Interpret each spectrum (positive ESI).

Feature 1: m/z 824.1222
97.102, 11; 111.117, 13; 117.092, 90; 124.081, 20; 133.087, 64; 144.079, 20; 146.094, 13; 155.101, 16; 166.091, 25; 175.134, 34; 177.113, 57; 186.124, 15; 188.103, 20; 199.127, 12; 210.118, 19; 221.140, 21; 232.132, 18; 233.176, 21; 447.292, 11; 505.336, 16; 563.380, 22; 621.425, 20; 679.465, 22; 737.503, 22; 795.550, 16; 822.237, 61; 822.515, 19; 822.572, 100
By mass alone: 111.117 C8H15+, 97.102 C7H13+. Retention 1235 s.

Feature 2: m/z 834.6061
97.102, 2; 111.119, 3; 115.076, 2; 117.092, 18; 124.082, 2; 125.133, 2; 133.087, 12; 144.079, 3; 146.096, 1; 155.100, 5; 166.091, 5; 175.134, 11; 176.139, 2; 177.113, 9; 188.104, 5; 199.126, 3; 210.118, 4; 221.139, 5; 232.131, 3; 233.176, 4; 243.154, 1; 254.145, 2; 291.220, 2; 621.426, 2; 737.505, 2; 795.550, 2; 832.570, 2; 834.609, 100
By mass alone: 125.133 C9H17+, 111.119 C8H15+, 97.102 C7H13+. Retention 1245 s.

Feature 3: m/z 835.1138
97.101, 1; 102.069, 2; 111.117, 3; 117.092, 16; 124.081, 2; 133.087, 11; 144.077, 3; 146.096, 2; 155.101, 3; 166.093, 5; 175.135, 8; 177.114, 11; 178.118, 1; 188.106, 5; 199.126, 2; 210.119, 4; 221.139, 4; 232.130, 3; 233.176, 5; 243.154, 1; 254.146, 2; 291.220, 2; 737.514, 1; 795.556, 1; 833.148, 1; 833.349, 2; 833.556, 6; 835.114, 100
By mass alone: 111.117 C8H15+, 97.101 C7H13+. Retention 1253 s.

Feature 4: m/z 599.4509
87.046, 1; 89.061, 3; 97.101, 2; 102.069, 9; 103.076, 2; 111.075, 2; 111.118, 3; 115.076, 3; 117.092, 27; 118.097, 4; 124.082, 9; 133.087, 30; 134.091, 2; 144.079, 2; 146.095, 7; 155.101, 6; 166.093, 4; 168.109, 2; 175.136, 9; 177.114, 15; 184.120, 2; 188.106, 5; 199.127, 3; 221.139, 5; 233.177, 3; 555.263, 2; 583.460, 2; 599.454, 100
By mass alone: 111.118 C8H15+, 97.101 C7H13+, 89.061 C4H9O2+. Retention 1254 s.

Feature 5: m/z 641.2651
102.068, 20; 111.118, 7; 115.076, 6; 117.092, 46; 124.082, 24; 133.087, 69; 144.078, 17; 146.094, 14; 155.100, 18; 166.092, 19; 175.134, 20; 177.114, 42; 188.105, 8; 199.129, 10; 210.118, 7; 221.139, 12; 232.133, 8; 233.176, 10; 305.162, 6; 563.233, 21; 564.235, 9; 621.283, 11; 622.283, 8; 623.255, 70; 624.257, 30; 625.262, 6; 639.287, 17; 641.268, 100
C35H37N4O8+; most likely C35H36N4O8 as [M+H]+. No structure assigned. Retention 1257 s.
Peaks:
- 641.268 C35H37N4O8+ (precursor)
- 623.255 C35H35N4O7+ (H2O lost)
- 563.233 C33H31N4O5+ (C2H6O3 lost)
- 188.105 C7H14N3O3+
- 146.094 C5H12N3O2+
- 117.092 C6H13O2+
- 115.076 C6H11O2+
- 111.118 C8H15+

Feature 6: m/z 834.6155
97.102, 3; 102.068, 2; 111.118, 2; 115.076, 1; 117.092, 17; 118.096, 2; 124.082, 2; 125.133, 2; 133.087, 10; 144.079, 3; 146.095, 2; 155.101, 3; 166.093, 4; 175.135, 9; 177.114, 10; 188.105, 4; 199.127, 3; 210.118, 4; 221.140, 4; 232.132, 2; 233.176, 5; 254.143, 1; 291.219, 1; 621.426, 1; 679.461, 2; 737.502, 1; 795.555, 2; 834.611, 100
By mass alone: 125.133 C9H17+, 111.118 C8H15+, 97.102 C7H13+. Retention 1258 s.

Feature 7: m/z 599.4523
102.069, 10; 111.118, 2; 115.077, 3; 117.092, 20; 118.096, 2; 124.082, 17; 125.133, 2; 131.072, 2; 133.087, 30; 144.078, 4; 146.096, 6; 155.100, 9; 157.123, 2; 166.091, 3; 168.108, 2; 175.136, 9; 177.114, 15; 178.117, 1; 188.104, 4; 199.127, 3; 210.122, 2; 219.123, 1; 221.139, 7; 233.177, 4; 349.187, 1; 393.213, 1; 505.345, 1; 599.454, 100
By mass alone: 125.133 C9H17+, 111.118 C8H15+. Retention 1259 s.

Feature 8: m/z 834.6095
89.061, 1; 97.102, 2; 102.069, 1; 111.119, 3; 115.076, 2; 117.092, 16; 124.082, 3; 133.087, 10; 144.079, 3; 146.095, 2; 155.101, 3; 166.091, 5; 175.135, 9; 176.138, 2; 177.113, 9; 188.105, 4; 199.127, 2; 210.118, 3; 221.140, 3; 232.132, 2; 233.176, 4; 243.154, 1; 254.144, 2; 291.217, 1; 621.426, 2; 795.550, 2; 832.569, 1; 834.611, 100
By mass alone: 111.119 C8H15+, 97.102 C7H13+, 89.061 C4H9O2+. Retention 1262 s.

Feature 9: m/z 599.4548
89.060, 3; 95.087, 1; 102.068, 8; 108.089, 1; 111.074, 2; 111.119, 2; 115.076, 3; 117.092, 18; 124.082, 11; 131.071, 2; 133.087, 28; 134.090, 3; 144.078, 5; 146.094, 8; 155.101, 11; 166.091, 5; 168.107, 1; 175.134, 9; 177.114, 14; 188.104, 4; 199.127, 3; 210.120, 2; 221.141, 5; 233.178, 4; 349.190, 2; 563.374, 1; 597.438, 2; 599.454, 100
By mass alone: 111.119 C8H15+, 95.087 C7H11+, 89.060 C4H9O2+. Retention 1265 s.

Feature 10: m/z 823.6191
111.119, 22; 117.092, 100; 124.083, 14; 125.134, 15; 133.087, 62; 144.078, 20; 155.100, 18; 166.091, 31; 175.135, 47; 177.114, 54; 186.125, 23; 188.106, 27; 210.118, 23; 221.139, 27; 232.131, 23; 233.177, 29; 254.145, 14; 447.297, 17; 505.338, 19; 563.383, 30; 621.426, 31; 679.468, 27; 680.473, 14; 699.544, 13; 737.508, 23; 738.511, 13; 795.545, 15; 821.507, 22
By mass alone: 125.134 C9H17+, 111.119 C8H15+. Retention 1272 s.

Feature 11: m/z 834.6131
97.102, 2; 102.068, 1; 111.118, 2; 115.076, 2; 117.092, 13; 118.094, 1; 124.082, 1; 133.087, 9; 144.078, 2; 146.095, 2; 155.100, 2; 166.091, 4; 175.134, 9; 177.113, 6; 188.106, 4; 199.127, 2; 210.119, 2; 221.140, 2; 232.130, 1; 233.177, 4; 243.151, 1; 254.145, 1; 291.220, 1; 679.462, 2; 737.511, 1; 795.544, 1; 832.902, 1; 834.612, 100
Tentative composition C48H84NO10+. The call may need more than this one scan. Retention 1276 s.
Peaks:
- 834.612 C48H84NO10+ (precursor)
- 291.220 C15H31O5+
- 117.092 C6H13O2+
- 115.076 C6H11O2+
- 111.118 C8H15+
- 97.102 C7H13+

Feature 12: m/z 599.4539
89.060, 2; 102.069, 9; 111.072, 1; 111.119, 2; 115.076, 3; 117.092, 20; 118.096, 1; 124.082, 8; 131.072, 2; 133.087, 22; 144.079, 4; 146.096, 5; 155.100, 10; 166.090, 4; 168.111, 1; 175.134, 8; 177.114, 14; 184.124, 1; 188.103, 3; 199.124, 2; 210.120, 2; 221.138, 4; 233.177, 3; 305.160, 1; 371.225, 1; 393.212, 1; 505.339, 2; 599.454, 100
By mass alone: 111.119 C8H15+, 89.060 C4H9O2+. Retention 1278 s.

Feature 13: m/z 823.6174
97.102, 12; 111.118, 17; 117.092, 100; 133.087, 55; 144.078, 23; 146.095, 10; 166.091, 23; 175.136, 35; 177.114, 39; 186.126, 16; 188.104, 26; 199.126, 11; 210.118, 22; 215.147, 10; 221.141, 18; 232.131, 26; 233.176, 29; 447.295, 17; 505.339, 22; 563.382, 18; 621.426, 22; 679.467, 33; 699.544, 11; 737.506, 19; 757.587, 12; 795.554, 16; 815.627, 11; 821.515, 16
By mass alone: 111.118 C8H15+, 97.102 C7H13+. Retention 1279 s.

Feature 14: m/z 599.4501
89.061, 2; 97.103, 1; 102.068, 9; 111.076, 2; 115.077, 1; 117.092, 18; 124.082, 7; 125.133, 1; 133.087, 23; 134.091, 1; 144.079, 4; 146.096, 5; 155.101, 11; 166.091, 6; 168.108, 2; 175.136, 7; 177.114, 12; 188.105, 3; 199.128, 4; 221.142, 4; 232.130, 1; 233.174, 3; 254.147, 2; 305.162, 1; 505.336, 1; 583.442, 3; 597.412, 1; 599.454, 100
By mass alone: 125.133 C9H17+, 97.103 C7H13+, 89.061 C4H9O2+. Retention 1284 s.

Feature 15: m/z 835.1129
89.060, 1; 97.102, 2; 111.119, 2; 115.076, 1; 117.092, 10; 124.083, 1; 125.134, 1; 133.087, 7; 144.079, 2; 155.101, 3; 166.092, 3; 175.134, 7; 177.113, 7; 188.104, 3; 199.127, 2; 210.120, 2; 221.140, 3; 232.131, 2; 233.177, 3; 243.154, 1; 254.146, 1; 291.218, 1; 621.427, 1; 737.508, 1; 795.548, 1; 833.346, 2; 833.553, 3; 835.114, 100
By mass alone: 125.134 C9H17+, 111.119 C8H15+, 97.102 C7H13+, 89.060 C4H9O2+. Retention 1288 s.

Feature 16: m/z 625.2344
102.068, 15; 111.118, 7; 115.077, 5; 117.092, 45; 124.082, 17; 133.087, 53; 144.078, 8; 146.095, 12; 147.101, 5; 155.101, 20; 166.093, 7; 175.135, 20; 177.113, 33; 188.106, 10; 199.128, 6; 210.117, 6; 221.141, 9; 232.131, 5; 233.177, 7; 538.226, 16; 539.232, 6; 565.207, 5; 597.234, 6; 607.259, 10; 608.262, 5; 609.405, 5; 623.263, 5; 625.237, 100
By mass alone: 111.118 C8H15+. Retention 1289 s.

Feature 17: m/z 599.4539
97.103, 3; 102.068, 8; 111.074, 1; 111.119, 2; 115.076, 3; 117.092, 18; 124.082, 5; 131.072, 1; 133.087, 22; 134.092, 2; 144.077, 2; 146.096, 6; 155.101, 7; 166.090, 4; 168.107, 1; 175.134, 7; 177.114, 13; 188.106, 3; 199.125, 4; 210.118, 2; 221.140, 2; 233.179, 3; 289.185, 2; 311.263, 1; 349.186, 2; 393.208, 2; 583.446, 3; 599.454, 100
By mass alone: 111.119 C8H15+, 97.103 C7H13+. Retention 1290 s.

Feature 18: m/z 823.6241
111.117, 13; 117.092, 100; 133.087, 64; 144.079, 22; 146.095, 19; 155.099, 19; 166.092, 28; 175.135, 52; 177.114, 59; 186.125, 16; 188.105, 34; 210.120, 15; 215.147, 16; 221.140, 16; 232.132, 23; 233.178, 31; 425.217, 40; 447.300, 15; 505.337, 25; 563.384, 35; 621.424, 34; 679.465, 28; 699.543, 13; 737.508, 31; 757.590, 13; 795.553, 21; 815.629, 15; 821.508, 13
By mass alone: 111.117 C8H15+. Retention 1292 s.

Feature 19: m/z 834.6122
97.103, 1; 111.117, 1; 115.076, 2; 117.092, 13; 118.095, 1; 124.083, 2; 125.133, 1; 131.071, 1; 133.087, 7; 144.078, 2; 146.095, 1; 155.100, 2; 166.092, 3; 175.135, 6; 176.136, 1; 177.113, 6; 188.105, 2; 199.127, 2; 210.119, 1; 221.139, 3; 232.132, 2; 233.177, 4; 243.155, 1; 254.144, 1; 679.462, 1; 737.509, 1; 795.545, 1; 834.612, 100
By mass alone: 125.133 C9H17+, 111.117 C8H15+, 97.103 C7H13+. Retention 1297 s.

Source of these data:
Species: Nostoc calcicola
Mass spectrometer: impact
This injection: fraction: BB5
Study: Fractionation of strain 142 and 5
